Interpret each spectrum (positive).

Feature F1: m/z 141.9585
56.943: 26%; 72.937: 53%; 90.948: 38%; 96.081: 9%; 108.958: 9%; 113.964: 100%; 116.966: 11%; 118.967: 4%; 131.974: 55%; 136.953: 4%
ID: Reads as inorganic or metal-containing ion. tR 3.2 min.

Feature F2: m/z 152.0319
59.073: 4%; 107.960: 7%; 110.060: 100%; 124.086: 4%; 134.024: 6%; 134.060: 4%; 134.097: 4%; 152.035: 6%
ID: Ion formula C5H7NNaO3+; adduct and structure open. This ion alone may not settle the call. tR 3.2 min.

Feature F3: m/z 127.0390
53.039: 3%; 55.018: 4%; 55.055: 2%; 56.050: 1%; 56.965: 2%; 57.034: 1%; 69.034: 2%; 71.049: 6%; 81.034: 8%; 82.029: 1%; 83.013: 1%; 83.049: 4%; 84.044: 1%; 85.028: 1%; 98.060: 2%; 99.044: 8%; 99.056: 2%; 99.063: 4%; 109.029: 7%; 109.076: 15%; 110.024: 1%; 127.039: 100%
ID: Ion formula C6H7O3+; adduct and structure open. tR 3.0 min.
Peak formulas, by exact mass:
127.039 C6H7O3+ precursor
109.029 C6H5O2+ (H2O lost)
99.044 C5H7O2+ (CO lost)
85.028 C4H5O2+ (C2H2O lost)
83.049 C5H7O+ (CO2 lost)
83.013 C4H3O2+ (C2H4O lost)
81.034 C5H5O+ (CH2O2 lost)
71.049 C4H7O+ (C2O2 lost)
69.034 C4H5O+ (C2H2O2 lost)
57.034 C3H5O+ (C3H2O2 lost)
55.055 C4H7+ (C2O3 lost)
55.018 C3H3O+ (C3H4O2 lost)
53.039 C4H5+ (C2H2O3 lost)

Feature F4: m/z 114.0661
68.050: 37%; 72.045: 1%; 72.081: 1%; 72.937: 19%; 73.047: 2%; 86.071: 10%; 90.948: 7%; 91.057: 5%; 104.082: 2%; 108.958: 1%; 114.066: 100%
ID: Ion formula probably C4H8N3O+. tR 3.1 min.

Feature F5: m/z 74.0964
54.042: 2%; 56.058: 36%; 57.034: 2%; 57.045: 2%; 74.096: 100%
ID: Ion formula C4H12N+; adduct and structure open. tR 3.2 min.

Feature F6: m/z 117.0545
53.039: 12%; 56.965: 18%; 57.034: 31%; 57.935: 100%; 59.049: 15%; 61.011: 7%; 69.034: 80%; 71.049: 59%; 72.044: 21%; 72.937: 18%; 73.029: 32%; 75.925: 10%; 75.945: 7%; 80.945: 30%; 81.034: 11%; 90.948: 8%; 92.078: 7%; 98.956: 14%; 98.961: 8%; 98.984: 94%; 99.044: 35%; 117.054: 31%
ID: Likely formula C5H8O3 ([M+H]+, ion C5H9O3+). tR 3.2 min.

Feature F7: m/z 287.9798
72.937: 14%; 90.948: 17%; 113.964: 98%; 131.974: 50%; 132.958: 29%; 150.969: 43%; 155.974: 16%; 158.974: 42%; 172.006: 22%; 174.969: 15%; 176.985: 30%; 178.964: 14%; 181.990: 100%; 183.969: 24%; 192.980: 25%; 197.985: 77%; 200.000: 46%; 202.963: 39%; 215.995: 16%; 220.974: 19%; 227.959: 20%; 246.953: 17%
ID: Reads as inorganic or metal-containing ion. tR 3.0 min.

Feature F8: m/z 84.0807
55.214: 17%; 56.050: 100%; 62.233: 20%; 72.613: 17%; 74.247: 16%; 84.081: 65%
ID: Likely formula C5H9N ([M+H]+, ion C5H10N+). This scan alone may not settle the call. tR 3.1 min.
Ranked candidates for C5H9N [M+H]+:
Pentanenitrile, CCCCC#N 0.31
2-Methylbutyronitrile, CCC(C)C#N 0.05
1-methyl-1-azaspiro[2.2]pentane, CN1CC12CC2 0.03
none of these 0.61
Peak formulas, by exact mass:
84.081 C5H10N+ precursor
56.050 C3H6N+ (C2H4 lost)

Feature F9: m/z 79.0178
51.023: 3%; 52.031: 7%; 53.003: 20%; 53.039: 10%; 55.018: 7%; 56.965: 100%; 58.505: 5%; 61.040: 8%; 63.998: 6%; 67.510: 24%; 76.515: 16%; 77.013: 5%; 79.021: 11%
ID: Ion formula C5H3O+; adduct and structure open. May be an in-source fragment. Some main peaks are unassigned, so the spectrum may be mixed. tR 3.1 min.

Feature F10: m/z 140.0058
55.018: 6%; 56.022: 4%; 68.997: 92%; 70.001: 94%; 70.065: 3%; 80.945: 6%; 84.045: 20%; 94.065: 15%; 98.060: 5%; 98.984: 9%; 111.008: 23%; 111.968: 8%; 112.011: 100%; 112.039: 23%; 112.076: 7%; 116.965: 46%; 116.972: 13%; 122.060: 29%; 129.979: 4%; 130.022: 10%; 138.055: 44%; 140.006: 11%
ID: Ion formula C6H3O4+; adduct and structure open. What was isolated is the M+1 isotope of that ion. tR 3.0 min.

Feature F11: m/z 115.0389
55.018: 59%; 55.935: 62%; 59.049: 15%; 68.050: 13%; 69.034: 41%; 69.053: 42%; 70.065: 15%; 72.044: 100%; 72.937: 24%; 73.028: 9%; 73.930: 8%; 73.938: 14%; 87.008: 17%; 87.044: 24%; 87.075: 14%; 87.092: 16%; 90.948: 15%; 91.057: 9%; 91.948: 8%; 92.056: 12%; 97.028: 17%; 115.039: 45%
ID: Losses from the precursor: H2O to 97.028, CO to 87.044, CH2O2 to 69.034, C2H4O2 to 55.018. Low-mass fragments fit 97.028 C5H5O2+, 87.044 C4H7O2+, 87.008 C3H3O3+, 73.028 C3H5O2+, 69.034 C4H5O+, 59.049 C3H7O+, 55.018 C3H3O+. tR 3.1 min.

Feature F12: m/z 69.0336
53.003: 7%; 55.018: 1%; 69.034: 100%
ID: Ion formula probably C4H5O+. tR 3.1 min.
Ranked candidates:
Crotonic acid, CC=CC(=O)O as [M+H-H2O]+ 0.12
Methacrylic acid, C=C(C)C(=O)O as [M+H-H2O]+ 0.07
Cyclopropane carboxylic acid, O=C(O)C1CC1 as [M+H-H2O]+ 0.03
cyclobutadienol, OC1=CC=C1 as [M+H]+ 0.03
none of these 0.75
Peak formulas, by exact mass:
69.034 C4H5O+ precursor
55.018 C3H3O+ (CH2 lost)
53.003 C3HO+ (CH4 lost)

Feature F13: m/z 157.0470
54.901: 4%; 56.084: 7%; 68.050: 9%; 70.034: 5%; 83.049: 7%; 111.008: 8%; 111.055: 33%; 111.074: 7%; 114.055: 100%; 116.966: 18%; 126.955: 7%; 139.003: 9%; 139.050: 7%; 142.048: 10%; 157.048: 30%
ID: Ion formula probably C5H10NaO4+. This ion alone may not settle the call. tR 3.1 min.

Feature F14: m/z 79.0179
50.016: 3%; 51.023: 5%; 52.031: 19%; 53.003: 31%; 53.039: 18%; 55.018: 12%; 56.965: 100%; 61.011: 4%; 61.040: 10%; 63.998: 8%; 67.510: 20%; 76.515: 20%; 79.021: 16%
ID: Ion formula C5H3O+; adduct and structure open. This ion alone may not settle the call. Some main peaks are unassigned, so the spectrum may be mixed. tR 3.0 min.

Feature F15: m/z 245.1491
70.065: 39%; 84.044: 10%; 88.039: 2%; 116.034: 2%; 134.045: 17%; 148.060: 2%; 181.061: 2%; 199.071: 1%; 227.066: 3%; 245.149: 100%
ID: Ion formula probably C11H21N2O4+. tR 3.1 min.
Peak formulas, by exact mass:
245.149 C11H21N2O4+ precursor
148.060 C5H10NO4+ (C6H11N lost)
134.045 C4H8NO4+
116.034 C4H6NO3+
88.039 C3H6NO2+
84.044 C4H6NO+
70.065 C4H8N+

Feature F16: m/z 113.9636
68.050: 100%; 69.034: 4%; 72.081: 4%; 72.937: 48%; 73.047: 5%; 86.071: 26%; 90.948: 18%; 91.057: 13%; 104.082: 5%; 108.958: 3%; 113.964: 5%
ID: Probably not a sample metabolite as such: iron adduct ion, FeC2H4NO+. This scan alone may not settle the call. tR 3.1 min.

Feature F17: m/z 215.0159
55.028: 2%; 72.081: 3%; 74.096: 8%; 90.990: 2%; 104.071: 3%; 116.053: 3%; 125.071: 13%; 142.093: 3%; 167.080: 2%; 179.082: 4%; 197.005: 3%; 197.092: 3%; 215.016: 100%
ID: Losses from the precursor: H2O to 197.005. tR 3.2 min.

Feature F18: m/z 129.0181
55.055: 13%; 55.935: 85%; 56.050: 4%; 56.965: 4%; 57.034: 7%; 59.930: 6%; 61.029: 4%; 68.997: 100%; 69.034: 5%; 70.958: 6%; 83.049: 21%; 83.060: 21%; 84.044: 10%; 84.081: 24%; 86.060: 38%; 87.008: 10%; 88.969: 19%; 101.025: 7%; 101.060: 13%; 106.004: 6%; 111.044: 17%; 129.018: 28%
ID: Losses from the precursor: C2H2O to 87.008, C2H4O2 to 68.997. Low-mass fragments fit 87.008 C3H3O3+, 69.034 C4H5O+, 57.034 C3H5O+. tR 3.1 min.

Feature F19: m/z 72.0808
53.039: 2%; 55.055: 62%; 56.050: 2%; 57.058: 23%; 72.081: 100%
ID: Likely formula C4H9N ([M+H]+, ion C4H10N+). tR 3.1 min.
Ranked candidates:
Pyrrolidine, C1CCNC1 as [M+H]+ 0.38
1-amino-2-methylpropan-2-ol, CC(C)(O)CN as [M+H-H2O]+ 0.05
none of these 0.57
Peak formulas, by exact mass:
72.081 C4H10N+ precursor
55.055 C4H7+ (NH3 lost)

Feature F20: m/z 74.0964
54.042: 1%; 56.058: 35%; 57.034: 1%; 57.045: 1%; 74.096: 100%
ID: Ion formula C4H12N+; adduct and structure open. tR 3.0 min.

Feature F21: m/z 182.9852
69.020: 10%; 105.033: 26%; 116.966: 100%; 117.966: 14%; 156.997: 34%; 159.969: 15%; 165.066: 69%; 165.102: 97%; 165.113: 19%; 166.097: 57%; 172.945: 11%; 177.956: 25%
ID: Unknown. tR 3.0 min.

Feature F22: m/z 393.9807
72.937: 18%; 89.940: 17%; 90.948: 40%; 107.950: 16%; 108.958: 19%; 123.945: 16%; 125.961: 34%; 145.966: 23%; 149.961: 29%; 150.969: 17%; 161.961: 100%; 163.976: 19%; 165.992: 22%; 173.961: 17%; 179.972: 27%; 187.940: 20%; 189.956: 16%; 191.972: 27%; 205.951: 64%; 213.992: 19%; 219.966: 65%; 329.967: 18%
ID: Reads as inorganic or metal-containing ion. tR 2.9 min.

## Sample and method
Species: Homo sapiens
Method: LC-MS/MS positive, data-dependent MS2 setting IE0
Treatment: nonsmokers
Material: urine
Dataset: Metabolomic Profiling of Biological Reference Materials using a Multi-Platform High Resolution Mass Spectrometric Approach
